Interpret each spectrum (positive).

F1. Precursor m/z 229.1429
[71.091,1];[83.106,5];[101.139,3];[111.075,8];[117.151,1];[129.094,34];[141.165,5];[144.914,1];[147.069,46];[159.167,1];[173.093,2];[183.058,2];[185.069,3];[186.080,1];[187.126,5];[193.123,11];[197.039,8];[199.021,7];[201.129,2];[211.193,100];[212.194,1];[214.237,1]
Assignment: Ion formula probably C12H21O4+. A better scan would help confirm this. Much of the strong signal is not assigned to this ion. tR 14.6 min.

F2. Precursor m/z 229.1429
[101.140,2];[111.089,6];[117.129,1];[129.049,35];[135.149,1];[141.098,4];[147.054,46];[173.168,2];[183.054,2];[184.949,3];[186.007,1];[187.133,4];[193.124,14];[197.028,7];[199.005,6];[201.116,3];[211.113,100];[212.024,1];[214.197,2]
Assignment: Ion formula probably C12H21O4+. A better scan would help confirm this. Much of the strong signal is not assigned to this ion. tR 14.6 min.

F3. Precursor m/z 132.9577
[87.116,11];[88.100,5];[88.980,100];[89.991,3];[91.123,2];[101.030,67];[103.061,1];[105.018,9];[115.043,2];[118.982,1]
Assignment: Reads as inorganic or metal-containing ion. A better scan would help confirm this. tR 14.5 min.

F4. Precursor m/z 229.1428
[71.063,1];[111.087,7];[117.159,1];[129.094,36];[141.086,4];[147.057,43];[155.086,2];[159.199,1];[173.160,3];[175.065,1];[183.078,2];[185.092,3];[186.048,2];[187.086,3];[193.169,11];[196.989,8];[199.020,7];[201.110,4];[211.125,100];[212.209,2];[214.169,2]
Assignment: Ion formula probably C12H21O4+. A better scan would help confirm this. Much of the strong signal is not assigned to this ion. tR 14.6 min.

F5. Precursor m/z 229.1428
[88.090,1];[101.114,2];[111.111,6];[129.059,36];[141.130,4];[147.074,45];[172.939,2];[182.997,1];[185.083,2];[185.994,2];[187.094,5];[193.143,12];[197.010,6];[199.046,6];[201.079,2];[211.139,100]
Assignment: Ion formula probably C12H21O4+. A better scan would help confirm this. Much of the strong signal is not assigned to this ion. tR 14.5 min.

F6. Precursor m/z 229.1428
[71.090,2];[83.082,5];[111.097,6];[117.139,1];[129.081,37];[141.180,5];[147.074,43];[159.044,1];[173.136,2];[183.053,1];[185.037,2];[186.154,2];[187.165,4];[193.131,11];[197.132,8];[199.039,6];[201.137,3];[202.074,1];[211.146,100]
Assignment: Ion formula probably C12H21O4+. A better scan would help confirm this. Much of the strong signal is not assigned to this ion. tR 14.5 min.

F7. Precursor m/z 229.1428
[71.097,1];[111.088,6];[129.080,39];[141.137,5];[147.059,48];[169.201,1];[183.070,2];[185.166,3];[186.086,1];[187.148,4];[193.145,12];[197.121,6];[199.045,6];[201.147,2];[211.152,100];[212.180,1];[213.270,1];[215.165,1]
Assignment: Ion formula probably C12H21O4+. A better scan would help confirm this. Much of the strong signal is not assigned to this ion. tR 14.6 min.

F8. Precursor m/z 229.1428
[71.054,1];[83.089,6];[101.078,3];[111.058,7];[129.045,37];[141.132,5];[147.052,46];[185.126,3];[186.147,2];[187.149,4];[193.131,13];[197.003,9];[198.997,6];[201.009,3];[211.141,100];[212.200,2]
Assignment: Ion formula probably C12H21O4+. A better scan would help confirm this. Much of the strong signal is not assigned to this ion. tR 14.6 min.

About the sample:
Species: Homo sapiens
Acquired on: LTQ Orbitrap Velos (Thermo Scientific)
Preparation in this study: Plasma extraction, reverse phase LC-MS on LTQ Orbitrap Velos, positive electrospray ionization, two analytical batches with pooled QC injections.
Sample metadata: material: maternal plasma
Project: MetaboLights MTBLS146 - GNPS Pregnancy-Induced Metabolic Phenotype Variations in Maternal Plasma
